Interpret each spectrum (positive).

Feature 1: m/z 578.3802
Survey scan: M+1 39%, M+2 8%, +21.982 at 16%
86.0967 ... 2; 184.0729 ... 100 [C5H15NO4P+]; 578.3793 ... 6 [C29H57NO8P+ precursor]
Result: C29H57NO8P+; most likely C29H56NO8P as [M+H]+. No structure assigned. RT 162 s. Collision energy 25.

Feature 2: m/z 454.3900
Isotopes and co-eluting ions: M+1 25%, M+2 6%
85.0288 ... 45 [C4H5O2+]; 90.9771 ... 2; 95.0858 ... 1; 144.1017 ... 2; 255.1584 ... 1; 269.1746 ... 1; 275.2734 ... 1; 282.9047 ... 1; 283.1903 ... 1; 293.2832 ... 2 [C20H37O+]; 297.2054 ... 1; 311.2210 ... 1; 395.3155 ... 4 [C24H43O4+]; 454.3891 ... 100 [C27H52NO4+ precursor]
Result: C27H52NO4+; most likely C27H52NO4 as [M]+. No structure assigned. RT 162 s. Collision energy 25.

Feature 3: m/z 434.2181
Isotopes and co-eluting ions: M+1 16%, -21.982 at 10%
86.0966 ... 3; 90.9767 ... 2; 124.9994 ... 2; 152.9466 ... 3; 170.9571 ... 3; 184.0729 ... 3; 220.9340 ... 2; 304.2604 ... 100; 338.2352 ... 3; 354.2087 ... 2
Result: Ranked ion formulas (unconfirmed): C18H39NNaO5P2+, score 0.09. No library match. RT 174 s. Collision energy 25.

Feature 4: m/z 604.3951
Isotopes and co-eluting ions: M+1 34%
86.0968 ... 3; 184.0729 ... 100 [C5H15NO4P+]; 604.3940 ... 6 [C31H59NO8P+ precursor]
Result: Ion formula probably C31H59NO8P+. Likely class: Glycerophospholipids. RT 182 s. Collision energy 25.

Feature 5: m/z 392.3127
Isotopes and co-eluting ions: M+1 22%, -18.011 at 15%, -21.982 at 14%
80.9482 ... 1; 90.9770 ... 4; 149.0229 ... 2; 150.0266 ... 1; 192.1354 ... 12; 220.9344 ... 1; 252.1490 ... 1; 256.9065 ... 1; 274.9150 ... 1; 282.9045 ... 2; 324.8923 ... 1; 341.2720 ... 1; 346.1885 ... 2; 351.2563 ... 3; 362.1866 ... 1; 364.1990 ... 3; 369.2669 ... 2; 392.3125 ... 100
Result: Ion formula probably C22H43NNaO3+. Another ion of the same compound would help confirm this. RT 172 s. Collision energy 25.

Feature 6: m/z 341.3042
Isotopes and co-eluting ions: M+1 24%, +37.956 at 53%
80.9482 ... 1; 81.0702 ... 2 [C6H9+]; 83.0859 ... 3 [C6H11+]; 85.1015 ... 5 [C6H13+]; 90.9769 ... 1; 95.0858 ... 5 [C7H11+]; 97.1015 ... 3 [C7H13+]; 99.1167 ... 1 [C7H15+]; 109.1012 ... 3 [C8H13+]; 111.1169 ... 1 [C8H15+]; 123.1166 ... 2 [C9H15+]; 137.1323 ... 1 [C10H17+]; 152.9465 ... 1; 170.9567 ... 1; 186.0214 ... 1; 190.0165 ... 1; 204.0320 ... 1; 205.0349 ... 1; 214.8351 ... 1; 267.2677 ... 1 [C18H35O+]; 285.2777 ... 1; 299.0612 ... 1; 299.2577 ... 1 [C18H35O3+]; 301.2529 ... 1; 341.3044 ... 100 [C21H41O3+ precursor]
Result: Probably MG 18:0, C21H42O4, as [M+H-H2O]+. RT 174 s. Collision energy 25.

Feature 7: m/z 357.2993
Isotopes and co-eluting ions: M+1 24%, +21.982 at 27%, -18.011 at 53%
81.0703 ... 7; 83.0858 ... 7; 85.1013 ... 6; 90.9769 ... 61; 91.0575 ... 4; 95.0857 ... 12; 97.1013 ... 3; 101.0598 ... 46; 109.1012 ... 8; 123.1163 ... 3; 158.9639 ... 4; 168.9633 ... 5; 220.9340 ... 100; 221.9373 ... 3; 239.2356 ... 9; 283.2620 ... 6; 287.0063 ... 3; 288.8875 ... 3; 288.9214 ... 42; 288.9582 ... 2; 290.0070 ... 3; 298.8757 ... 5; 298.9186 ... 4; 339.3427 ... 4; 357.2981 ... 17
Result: Ion formula probably C21H41O4+. Some main peaks are unassigned, so the spectrum may be mixed. RT 186 s. Collision energy 25.

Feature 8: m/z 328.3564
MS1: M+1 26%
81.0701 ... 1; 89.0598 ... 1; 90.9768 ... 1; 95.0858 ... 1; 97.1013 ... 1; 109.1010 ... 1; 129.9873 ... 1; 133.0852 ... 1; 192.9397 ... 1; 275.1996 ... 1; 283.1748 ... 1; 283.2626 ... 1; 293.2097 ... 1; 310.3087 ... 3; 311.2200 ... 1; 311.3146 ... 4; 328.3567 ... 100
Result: Low-mass fragments fit 109.1010 C8H13+, 97.1013 C7H13+, 95.0858 C7H11+, 89.0598 C4H9O2+, 81.0701 C6H9+. No confident formula. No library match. RT 159 s. Collision energy 25.

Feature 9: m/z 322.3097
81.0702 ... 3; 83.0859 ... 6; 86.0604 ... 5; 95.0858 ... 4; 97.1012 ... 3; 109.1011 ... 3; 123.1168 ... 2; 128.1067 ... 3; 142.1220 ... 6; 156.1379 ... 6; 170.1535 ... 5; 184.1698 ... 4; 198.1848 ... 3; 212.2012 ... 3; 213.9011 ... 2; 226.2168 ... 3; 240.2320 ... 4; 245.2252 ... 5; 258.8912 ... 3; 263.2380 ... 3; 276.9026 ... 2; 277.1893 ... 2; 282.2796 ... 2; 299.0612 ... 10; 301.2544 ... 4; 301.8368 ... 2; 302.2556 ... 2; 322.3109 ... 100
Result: Losses from the precursor: C3H9N to 263.2380. Low-mass fragments fit 156.1379 C9H18NO+, 128.1067 C7H14NO+, 123.1168 C9H15+, 109.1011 C8H13+, 97.1012 C7H13+, 95.0858 C7H11+, 86.0604 C4H8NO+, 83.0859 C6H11+, 81.0702 C6H9+. No confident formula. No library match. RT 181 s. Collision energy 25.

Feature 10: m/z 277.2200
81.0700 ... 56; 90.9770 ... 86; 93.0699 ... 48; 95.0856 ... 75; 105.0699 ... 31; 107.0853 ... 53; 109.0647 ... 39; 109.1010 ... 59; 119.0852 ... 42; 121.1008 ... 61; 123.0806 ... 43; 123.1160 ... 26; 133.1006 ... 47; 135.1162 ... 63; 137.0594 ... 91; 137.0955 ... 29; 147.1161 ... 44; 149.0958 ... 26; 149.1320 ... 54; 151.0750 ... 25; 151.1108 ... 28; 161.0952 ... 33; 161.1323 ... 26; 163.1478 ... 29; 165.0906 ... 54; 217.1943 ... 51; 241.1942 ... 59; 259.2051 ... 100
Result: No confident formula. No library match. RT 170 s. Collision energy 25.

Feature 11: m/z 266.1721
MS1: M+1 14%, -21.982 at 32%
81.0700 ... 1 [C6H9+]; 83.0857 ... 1 [C6H11+]; 90.9770 ... 1; 95.0858 ... 1 [C7H11+]; 96.0893 ... 1; 97.1010 ... 1 [C7H13+]; 100.0755 ... 1 [C5H10NO+]; 109.1011 ... 1 [C8H13+]; 121.1009 ... 1 [C9H13+]; 129.9874 ... 1; 136.1200 ... 1; 195.1848 ... 1; 220.1666 ... 2 [C12H23NNaO+]; 241.0905 ... 1; 248.1645 ... 1; 248.2443 ... 2; 266.1721 ... 100 [C13H25NNaO3+ precursor]
Result: Ion formula probably C13H25NNaO3+. A better scan would help confirm this. RT 186 s. Collision energy 25.

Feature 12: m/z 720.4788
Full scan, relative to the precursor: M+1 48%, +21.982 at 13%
86.0968 ... 2; 184.0729 ... 100 [C5H15NO4P+]; 720.4836 ... 12 [C37H71NO10P+ precursor]
Result: Ion formula probably C37H71NO10P+. Likely class: Glycerophospholipids. RT 158 s. Collision energy 25.

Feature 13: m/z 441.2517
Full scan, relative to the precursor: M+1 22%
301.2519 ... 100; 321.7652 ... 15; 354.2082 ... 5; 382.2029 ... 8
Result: Ranked ion formulas (unconfirmed): C21H37N4O4S+, score 0.09. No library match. RT 180 s. Collision energy 25.

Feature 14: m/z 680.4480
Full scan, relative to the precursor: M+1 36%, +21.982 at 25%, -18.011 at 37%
86.0969 ... 3; 184.0729 ... 100 [C5H15NO4P+]; 680.4509 ... 10 [C34H67NO10P+ precursor]
Result: Ion formula probably C34H67NO10P+. Likely class: Glycerophospholipids. RT 161 s. Collision energy 25.

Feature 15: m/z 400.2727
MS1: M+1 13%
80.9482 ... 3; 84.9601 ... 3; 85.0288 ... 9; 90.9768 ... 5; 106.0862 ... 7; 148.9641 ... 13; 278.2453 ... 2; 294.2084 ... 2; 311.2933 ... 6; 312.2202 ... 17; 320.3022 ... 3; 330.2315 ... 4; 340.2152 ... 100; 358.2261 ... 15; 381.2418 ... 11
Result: Losses from the precursor: C3H6 to 358.2261. Low-mass fragments fit 106.0862 C4H12NO2+, 85.0288 C4H5O2+. No confident formula. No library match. RT 165 s. Collision energy 25.

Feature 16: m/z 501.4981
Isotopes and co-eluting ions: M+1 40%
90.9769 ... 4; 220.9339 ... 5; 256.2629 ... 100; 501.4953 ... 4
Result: Ranked ion formulas (unconfirmed): C30H65N2O3+, score 0.75. If right, neutral C30H64N2O3, [M+H]+. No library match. RT 188 s. Collision energy 25.

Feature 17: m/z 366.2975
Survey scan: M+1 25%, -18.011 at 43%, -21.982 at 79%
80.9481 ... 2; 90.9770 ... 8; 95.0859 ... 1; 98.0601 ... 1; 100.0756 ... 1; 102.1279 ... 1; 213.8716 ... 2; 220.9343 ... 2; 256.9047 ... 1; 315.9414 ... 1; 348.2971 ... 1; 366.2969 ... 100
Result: Low-mass fragments fit 102.1279 C6H16N+, 100.0756 C5H10NO+, 98.0601 C5H8NO+, 95.0859 C7H11+. No confident formula. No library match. RT 161 s. Collision energy 25.

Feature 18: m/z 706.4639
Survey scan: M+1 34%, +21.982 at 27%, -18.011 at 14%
86.0968 ... 3; 184.0729 ... 100 [C5H15NO4P+]; 387.2309 ... 2; 451.2285 ... 5; 706.4666 ... 9 [C36H69NO10P+ precursor]
Result: Ion formula C36H69NO10P+; adduct and structure open. Likely class: Glycerophospholipids. RT 164 s. Collision energy 25.

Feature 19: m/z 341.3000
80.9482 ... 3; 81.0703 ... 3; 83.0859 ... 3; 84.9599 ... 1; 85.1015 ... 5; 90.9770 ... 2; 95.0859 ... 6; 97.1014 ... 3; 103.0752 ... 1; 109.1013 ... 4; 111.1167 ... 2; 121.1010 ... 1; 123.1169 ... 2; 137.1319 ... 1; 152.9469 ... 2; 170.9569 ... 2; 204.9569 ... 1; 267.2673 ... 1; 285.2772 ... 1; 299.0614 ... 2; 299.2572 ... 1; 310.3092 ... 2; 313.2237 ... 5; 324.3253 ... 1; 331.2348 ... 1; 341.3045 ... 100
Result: Low-mass fragments fit 123.1169 C9H15+, 121.1010 C9H13+, 111.1167 C8H15+, 109.1013 C8H13+, 103.0752 C5H11O2+, 97.1014 C7H13+, 95.0859 C7H11+, 85.1015 C6H13+, 83.0859 C6H11+, 81.0703 C6H9+. No confident formula. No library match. RT 167 s. Collision energy 25.

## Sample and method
Sample origin: Homo sapiens
Mass spectrometer: ABI Sciex 6600 TripleTOF
Strain: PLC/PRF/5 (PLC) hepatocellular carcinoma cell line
Material: Cultured cells
Genotype: circLARP2 knockout
Sample: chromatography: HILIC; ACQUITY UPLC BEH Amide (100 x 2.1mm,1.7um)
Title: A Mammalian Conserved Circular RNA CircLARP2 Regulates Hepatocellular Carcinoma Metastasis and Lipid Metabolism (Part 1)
